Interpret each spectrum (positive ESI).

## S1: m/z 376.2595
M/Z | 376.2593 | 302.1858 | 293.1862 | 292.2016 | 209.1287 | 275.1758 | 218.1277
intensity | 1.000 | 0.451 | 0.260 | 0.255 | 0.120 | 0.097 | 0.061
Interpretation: Likely CC(C)(C)C(=O)Nc1cc(NC(=O)C(C)(C)C)cc(NC(=O)C(C)(C)C)c1 (C21H33N3O3, [M+H]+). Elutes at 14.8 min.
Fragment ions: 209.1287 C11H17N2O2+ | 218.1277 C12H16N3O+ | 292.2016 C16H26N3O2+ (piece *Nc1cc(NC(=O)C(C)(C)C)cc(NC(=O)C(C)(C)C)c1) | 302.1858 C17H24N3O2+ | 376.2593 C21H34N3O3+ precursor
Candidates for C21H33N3O3 [M+H]+, with the chance of each: CC(C)(C)C(=O)Nc1cc(NC(=O)C(C)(C)C)cc(NC(=O)C(C)(C)C)c1 0.75 | not listed 0.25

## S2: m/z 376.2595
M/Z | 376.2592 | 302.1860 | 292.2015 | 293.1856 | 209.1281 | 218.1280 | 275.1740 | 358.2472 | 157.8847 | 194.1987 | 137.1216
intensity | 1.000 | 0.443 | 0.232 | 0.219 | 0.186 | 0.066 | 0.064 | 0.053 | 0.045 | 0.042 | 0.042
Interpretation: Likely CC(C)(C)C(=O)Nc1cc(NC(=O)C(C)(C)C)cc(NC(=O)C(C)(C)C)c1 (C21H33N3O3, [M+H]+). Elutes at 14.7 min.
Fragment ions: 209.1281 C11H17N2O2+ | 218.1280 C12H16N3O+ | 275.1740 C16H23N2O2+ (piece *c1cc(NC(=O)C(C)(C)C)cc(NC(=O)C(C)(C)C)c1) | 292.2015 C16H26N3O2+ (piece *Nc1cc(NC(=O)C(C)(C)C)cc(NC(=O)C(C)(C)C)c1) | 293.1856 C16H25N2O3+ | 302.1860 C17H24N3O2+ | 358.2472 C21H32N3O2+ | 376.2592 C21H34N3O3+ precursor
Candidates for C21H33N3O3 [M+H]+, with the chance of each: CC(C)(C)C(=O)Nc1cc(NC(=O)C(C)(C)C)cc(NC(=O)C(C)(C)C)c1 0.74 | not listed 0.26

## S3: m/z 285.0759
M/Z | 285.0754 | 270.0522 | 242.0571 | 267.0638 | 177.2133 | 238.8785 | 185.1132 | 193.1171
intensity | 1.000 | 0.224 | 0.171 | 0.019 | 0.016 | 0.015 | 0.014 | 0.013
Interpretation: Tentatively Acacetin, COc1ccc(-c2cc(=O)c3c(O)cc(O)cc3o2)cc1 or a related isomer (C16H12O5, [M+H]+). Elutes at 14.8 min.
Fragment ions: 242.0571 C14H10O4+• | 267.0638 C16H11O4+ | 270.0522 C15H10O5+• | 285.0754 C16H13O5+ precursor
Candidates for C16H12O5 [M+H]+, with the chance of each: Acacetin, COc1ccc(-c2cc(=O)c3c(O)cc(O)cc3o2)cc1 0.21 | Genkwanin, COc1cc(O)c2c(=O)cc(-c3ccc(O)cc3)oc2c1 0.08 | not listed 0.71

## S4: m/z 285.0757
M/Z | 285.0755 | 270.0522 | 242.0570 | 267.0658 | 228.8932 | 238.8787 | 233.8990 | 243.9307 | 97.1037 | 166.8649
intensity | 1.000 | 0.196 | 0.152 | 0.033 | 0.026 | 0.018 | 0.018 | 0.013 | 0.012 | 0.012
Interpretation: Likely formula C16H12O5 ([M+H]+, ion C16H13O5+). A better scan would help confirm this. Elutes at 14.8 min.
Fragment ions: 242.0570 C14H10O4+• | 270.0522 C15H10O5+• | 285.0755 C16H13O5+ precursor

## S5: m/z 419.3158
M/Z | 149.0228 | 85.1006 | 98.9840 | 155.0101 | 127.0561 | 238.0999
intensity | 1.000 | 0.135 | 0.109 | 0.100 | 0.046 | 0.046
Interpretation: Likely formula C26H42O4 ([M+H]+, ion C26H43O4+). Class: Benzene and substituted derivatives. Elutes at 14.8 min.
Fragment ions: 85.1006 C6H13+ | 149.0228 C8H5O3+
Candidates for C26H42O4 [M+H]+, with the chance of each: Diisononyl phthalate, CC(C)CCCCCCOC(=O)c1ccccc1C(=O)OCCCCCCC(C)C 0.30 | Dinonyl phthalate, CCCCCCCCCOC(=O)c1ccccc1C(=O)OCCCCCCCCC 0.05 | Octyl decyl phthalate, CCCCCCCCCCOC(=O)c1ccccc1C(=O)OCCCCCCCC 0.05 | not listed 0.60

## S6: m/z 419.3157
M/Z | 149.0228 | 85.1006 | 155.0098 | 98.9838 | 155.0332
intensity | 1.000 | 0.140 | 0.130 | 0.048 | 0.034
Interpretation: Likely formula C26H42O4 ([M+H]+, ion C26H43O4+). Elutes at 14.9 min.
Fragment ions: 85.1006 C6H13+ | 149.0228 C8H5O3+
Candidates for C26H42O4 [M+H]+, with the chance of each: Diisononyl phthalate, CC(C)CCCCCCOC(=O)c1ccccc1C(=O)OCCCCCCC(C)C 0.30 | Dinonyl phthalate, CCCCCCCCCOC(=O)c1ccccc1C(=O)OCCCCCCCCC 0.06 | Octyl decyl phthalate, CCCCCCCCCCOC(=O)c1ccccc1C(=O)OCCCCCCCC 0.05 | bis(2-ethylheptyl) benzene-1,2-dicarboxylate, CCCCCC(CC)COC(=O)c1ccccc1C(=O)OCC(CC)CCCCC 0.03 | not listed 0.56

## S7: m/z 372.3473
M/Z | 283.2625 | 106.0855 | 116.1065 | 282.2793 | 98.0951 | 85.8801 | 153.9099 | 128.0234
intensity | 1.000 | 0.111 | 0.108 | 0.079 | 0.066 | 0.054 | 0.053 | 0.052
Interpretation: Best ion formula, uncertain: C22H46NO3+. Elutes at 14.7 min.
Fragment ions: 98.0951 C6H12N+ | 106.0855 C4H12NO2+ | 116.1065 C6H14NO+ | 283.2625 C18H35O2+
Candidates for C22H45NO3 [M+H]+, with the chance of each: N-(2-hydroxybutyl)-N-(2-hydroxyethyl)hexadecanamide, CCCCCCCCCCCCCCCC(=O)N(CCO)CC(O)CC 0.11 | not listed 0.89

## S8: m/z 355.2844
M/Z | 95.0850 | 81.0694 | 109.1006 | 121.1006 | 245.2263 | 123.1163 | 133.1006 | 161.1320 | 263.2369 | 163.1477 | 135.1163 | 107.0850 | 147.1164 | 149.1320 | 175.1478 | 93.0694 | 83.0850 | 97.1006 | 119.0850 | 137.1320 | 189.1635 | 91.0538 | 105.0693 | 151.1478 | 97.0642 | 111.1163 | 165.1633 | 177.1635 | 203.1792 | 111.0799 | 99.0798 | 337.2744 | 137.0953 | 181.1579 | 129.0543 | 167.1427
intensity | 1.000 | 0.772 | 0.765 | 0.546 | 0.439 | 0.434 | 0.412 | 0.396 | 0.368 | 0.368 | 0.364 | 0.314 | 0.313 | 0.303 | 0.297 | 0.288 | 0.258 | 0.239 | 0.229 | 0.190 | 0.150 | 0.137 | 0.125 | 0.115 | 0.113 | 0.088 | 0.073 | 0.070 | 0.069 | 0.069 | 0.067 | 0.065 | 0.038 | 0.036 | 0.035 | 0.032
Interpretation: Likely formula C21H38O4 ([M+H]+, ion C21H39O4+). Elutes at 14.8 min.
Fragment ions: 81.0694 C6H9+ | 83.0850 C6H11+ | 91.0538 C7H7+ | 93.0694 C7H9+ | 95.0850 C7H11+ | 97.0642 C6H9O+ | 97.1006 C7H13+ | 99.0798 C6H11O+ | 105.0693 C8H9+ | 107.0850 C8H11+ | 109.1006 C8H13+ | 111.0799 C7H11O+ | 111.1163 C8H15+ | 119.0850 C9H11+ | 121.1006 C9H13+ | 123.1163 C9H15+ | 133.1006 C10H13+ | 135.1163 C10H15+ | 137.1320 C10H17+ | 147.1164 C11H15+ | 149.1320 C11H17+ | 151.1478 C11H19+ | 161.1320 C12H17+ | 163.1477 C12H19+ | 165.1633 C12H21+ | 175.1478 C13H19+ | 177.1635 C13H21+ | 189.1635 C14H21+ | 245.2263 C18H29+ | 263.2369 C18H31O+

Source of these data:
Organism: Sorghum bicolor
Mass spectrometer: Orbitrap Fusion
Run details: strain: accession PI29; method: HSS T3 reversed-phase LC, positive ESI, Orbitrap Fusion; material: root
Dataset: Sorghum Root Metabolomics
Keywords: Sorghum, root, plant
MassIVE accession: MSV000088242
